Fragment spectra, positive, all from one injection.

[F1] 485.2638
70.0655 112 C4H8N+
72.0812 37
84.0446 252 C4H6NO+
86.0966 466 C5H12N+
129.0660 66 C5H9N2O2+
132.1021 557 C6H14NO2+
141.0660 60 C6H9N2O2+
197.1287 727 C10H17N2O2+
225.1238 69 C11H17N2O3+
243.1343 999 C11H19N2O4+
Best ion formula, uncertain: C22H37N4O8+. Likely class: Carboxylic acids and derivatives. (p = 0.90). tR 5.1 min.

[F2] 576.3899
55.9915 57
58.9947 67
61.0292 73 C2H5O2+
70.0655 999 C4H8N+
72.0812 249 C4H10N+
77.9659 75
85.0286 91 C4H5O2+
86.0965 389 C5H12N+
86.1009 59
91.0391 101 C3H7O3+
97.0285 93 C5H5O2+
109.1015 68 C8H13+
110.0712 78
116.0707 144 C5H10NO2+
120.0809 143 C8H10N+
121.1008 63 C9H13+
124.1123 79 C8H14N+
147.1166 125 C11H15+
157.1015 198 C12H13+
183.1490 120
186.1237 70
211.1433 125
229.1553 83
253.1955 255 C19H25+
275.2881 76
287.1308 78
576.3907 820 C33H54NO7+ precursor
Best ion formula, uncertain: C33H54NO7+. (p = 0.61). tR 7.0 min.
Possible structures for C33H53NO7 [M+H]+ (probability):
  3beta-{O-glucopyranosyloxy}-22alphaN-spirosol-5-ene, CC1CCC2(NC1)OC1CC3C4CC=C5CC(OC6OC(CO)C(O)C(O)C6O)CCC5(C)C4CCC3(C)C1C2C 0.43
  other 0.57

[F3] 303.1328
70.0655 303 C4H8N+
71.0688 86
72.0812 78 C4H10N+
73.0843 20
84.0808 36
86.0966 96 C5H12N+
87.0996 25
120.0806 20
129.1021 27
143.1174 43
144.1211 30
157.1334 27
158.1170 40
158.1371 25
195.0918 677 C13H11N2+
207.0926 76 C14H11N2+
225.1023 48 C14H13N2O+
267.1124 27
285.1236 999 C16H17N2O3+
303.1334 737 C16H19N2O4+ precursor
Tentatively Aspergillspin B, OCC(O)C(O)CC(O)c1nccc2c1[nH]c1ccccc12 (C16H18N2O4, [M+H]+). (p = 0.66). tR 3.6 min.
Possible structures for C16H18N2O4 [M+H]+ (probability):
  Aspergillspin B, OCC(O)C(O)CC(O)c1nccc2c1[nH]c1ccccc12 0.66
  other 0.34

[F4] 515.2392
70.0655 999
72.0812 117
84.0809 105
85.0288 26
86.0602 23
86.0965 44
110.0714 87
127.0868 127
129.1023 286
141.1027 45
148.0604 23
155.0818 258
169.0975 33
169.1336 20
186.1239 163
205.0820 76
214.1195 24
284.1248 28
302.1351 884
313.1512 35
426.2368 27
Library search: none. No confident formula. Low-mass fragments fit 155.0818 C7H11N2O2+, 129.1023 C6H13N2O+, 127.0868 C6H11N2O+, 110.0714 C5H8N3+, 84.0809 C5H10N+, 72.0812 C4H10N+, 70.0655 C4H8N+. tR 1.7 min.

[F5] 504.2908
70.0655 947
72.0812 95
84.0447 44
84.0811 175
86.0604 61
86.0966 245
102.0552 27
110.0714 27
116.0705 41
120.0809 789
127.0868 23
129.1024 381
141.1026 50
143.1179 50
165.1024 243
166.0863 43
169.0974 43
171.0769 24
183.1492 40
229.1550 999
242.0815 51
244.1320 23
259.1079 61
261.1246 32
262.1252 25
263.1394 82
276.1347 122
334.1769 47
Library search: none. Tentative formulas, best first: C27H42N3O4S+, score 0.09. Low-mass fragments fit 165.1024 C9H13N2O+, 129.1024 C6H13N2O+, 120.0809 C8H10N+, 86.0966 C5H12N+, 86.0604 C4H8NO+, 84.0811 C5H10N+, 72.0812 C4H10N+, 70.0655 C4H8N+. tR 5.3 min.

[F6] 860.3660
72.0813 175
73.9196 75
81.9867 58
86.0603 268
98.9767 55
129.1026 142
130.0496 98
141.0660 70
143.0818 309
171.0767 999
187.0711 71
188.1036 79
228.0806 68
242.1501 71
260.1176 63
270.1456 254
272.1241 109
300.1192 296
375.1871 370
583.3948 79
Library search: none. No confident formula. Low-mass fragments fit 171.0767 C7H11N2O3+, 143.0818 C6H11N2O2+, 141.0660 C6H9N2O2+, 130.0496 C5H8NO3+, 129.1026 C6H13N2O+, 86.0603 C4H8NO+, 72.0813 C4H10N+. tR 1.6 min.

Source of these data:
Organism or sample type: Bacteroides thetaiotaomicron
MS platform: Q Exactive
Study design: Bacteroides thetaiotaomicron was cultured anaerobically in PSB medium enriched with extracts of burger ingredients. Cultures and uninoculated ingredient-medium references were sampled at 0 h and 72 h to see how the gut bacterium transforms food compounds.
Medium: PSB
Method: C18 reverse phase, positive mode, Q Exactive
Time: 72 h
Extract: C18 SPE, methanol-water (1:1)
Treatment: Ketchup extract
Strain: VPI-5482
Title: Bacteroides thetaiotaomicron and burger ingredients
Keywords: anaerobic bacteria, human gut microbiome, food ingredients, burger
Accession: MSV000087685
